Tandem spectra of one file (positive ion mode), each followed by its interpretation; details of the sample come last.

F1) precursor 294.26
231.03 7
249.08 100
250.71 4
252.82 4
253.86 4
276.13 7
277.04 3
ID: Tentative composition C15H36NO4+. The call may need more than this one scan. Eluted at 41.1 min. CE 35.

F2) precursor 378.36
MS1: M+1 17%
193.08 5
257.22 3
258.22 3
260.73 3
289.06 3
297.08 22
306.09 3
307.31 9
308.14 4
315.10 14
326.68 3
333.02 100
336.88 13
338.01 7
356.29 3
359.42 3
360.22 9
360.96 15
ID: Tentative composition C21H48NO4+. The call may need more than this one scan. Eluted at 40.6 min. CE 35.

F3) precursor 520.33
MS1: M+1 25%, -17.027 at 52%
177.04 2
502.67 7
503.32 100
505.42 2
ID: Tentative composition C22H50NO12+. The call may need more than this one scan. Eluted at 41.2 min. CE 35.

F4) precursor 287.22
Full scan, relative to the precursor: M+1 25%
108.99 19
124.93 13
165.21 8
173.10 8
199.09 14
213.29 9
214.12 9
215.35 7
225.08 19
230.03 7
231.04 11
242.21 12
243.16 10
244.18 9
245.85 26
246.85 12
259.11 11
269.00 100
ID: Tentative composition C16H31O4+. The call may need more than this one scan. Eluted at 41.3 min. CE 35.

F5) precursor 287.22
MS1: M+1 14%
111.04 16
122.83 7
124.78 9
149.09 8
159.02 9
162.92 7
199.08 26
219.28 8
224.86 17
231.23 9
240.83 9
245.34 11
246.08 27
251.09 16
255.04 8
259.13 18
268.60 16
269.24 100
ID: Tentative composition C16H31O4+. The call may need more than this one scan. Eluted at 41.3 min. CE 35.

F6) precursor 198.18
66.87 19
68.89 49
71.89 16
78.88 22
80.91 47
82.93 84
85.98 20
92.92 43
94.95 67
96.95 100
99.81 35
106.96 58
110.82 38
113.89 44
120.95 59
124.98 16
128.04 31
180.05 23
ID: Tentative composition C12H24NO+. The call may need more than this one scan. Eluted at 40.9 min. CE 35.

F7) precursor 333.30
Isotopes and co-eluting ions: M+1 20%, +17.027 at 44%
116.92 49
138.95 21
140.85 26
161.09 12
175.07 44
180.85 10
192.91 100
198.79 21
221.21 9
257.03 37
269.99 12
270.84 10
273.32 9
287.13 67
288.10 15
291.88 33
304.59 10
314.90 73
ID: Tentative composition C19H41O4+. The call may need more than this one scan. Eluted at 41.4 min. CE 35.

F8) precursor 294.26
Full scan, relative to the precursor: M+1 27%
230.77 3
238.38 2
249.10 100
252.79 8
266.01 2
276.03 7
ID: Tentative composition C15H36NO4+. The call may need more than this one scan. Eluted at 41.6 min. CE 35.

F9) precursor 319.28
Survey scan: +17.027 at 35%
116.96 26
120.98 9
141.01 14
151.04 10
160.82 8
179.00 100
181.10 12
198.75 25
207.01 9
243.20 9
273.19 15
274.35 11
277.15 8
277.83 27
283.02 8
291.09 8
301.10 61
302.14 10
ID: Tentative composition C18H39O4+. The call may need more than this one scan. Eluted at 41.0 min. CE 35.

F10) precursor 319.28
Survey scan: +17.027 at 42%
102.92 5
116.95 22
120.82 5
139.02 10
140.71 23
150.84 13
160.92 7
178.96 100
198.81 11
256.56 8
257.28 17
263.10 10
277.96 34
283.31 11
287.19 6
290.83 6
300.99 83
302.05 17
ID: Tentative composition C18H39O4+. The call may need more than this one scan. Eluted at 40.6 min. CE 35.

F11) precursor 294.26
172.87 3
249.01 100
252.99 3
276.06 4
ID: Tentative composition C15H36NO4+. The call may need more than this one scan. The spectrum may be mixed. Eluted at 41.6 min. CE 35.

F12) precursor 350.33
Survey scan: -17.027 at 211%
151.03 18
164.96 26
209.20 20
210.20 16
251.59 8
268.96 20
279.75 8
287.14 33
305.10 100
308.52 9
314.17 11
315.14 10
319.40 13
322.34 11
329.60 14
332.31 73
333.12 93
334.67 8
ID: Tentative composition C19H44NO4+. The call may need more than this one scan. Eluted at 40.6 min. CE 35.

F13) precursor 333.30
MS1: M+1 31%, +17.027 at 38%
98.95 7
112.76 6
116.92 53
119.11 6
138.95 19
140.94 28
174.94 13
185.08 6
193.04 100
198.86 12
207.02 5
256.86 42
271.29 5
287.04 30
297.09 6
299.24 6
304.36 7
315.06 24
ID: Tentative composition C19H41O4+. The call may need more than this one scan. Eluted at 41.3 min. CE 35.

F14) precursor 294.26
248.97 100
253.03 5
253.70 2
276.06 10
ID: Tentative composition C15H36NO4+. The call may need more than this one scan. Eluted at 40.7 min. CE 35.

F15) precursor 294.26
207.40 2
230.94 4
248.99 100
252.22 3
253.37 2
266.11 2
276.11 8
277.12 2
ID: Tentative composition C15H36NO4+. The call may need more than this one scan. Eluted at 40.6 min. CE 35.

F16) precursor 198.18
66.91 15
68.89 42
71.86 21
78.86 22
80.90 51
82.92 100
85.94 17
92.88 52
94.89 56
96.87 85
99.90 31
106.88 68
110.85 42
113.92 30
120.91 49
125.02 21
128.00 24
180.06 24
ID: Tentative composition C12H24NO+. The call may need more than this one scan. The spectrum may be mixed. Eluted at 40.8 min. CE 35.

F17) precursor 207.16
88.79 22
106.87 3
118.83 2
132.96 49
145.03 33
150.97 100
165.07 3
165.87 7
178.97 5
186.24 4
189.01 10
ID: Tentative composition C10H23O4+. The call may need more than this one scan. Eluted at 41.5 min. CE 35.

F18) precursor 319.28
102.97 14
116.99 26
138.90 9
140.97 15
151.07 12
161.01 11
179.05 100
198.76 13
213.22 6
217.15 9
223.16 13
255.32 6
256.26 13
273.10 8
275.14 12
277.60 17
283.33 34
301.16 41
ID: Tentative composition C18H39O4+. The call may need more than this one scan. The spectrum may be mixed. Eluted at 41.0 min. CE 35.

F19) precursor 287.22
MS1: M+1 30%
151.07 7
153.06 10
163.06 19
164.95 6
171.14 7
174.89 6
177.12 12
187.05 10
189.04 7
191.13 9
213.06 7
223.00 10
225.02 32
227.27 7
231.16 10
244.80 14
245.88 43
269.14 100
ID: Tentative composition C16H31O4+. The call may need more than this one scan. Eluted at 41.7 min. CE 35.

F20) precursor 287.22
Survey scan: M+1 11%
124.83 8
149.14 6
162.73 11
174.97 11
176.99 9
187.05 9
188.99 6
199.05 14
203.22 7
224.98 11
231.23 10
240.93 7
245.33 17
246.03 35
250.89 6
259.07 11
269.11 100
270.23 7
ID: Tentative composition C16H31O4+. The call may need more than this one scan. Eluted at 40.9 min. CE 35.

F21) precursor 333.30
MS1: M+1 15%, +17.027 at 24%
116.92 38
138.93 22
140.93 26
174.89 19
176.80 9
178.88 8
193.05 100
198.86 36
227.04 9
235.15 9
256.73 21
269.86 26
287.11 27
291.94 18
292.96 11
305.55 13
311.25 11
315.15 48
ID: Tentative composition C19H41O4+. The call may need more than this one scan. Eluted at 40.9 min. CE 35.

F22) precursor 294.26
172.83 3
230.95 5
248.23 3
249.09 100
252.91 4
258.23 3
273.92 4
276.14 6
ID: Tentative composition C15H36NO4+. The call may need more than this one scan. Eluted at 41.2 min. CE 35.

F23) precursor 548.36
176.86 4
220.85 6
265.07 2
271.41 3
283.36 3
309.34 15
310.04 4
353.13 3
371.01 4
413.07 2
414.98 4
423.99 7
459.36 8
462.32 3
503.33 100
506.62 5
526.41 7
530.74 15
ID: Tentative composition C24H54NO12+. The call may need more than this one scan. Eluted at 41.2 min. CE 35.

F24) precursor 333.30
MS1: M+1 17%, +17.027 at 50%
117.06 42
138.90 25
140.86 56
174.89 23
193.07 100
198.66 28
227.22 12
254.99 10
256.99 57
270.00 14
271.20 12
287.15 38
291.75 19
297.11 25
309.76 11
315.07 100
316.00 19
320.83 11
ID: Tentative composition C19H41O4+. The call may need more than this one scan. Eluted at 41.0 min. CE 35.

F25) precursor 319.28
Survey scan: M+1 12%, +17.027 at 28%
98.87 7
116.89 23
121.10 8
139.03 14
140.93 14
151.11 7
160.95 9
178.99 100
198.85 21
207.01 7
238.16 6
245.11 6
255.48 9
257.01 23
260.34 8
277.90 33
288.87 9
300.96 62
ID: Tentative composition C18H39O4+. The call may need more than this one scan. Eluted at 41.6 min. CE 35.

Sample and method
Instrument: LTQ-FT (Thermo Fisher Scientific)
Sample metadata: blank or medium control
Title: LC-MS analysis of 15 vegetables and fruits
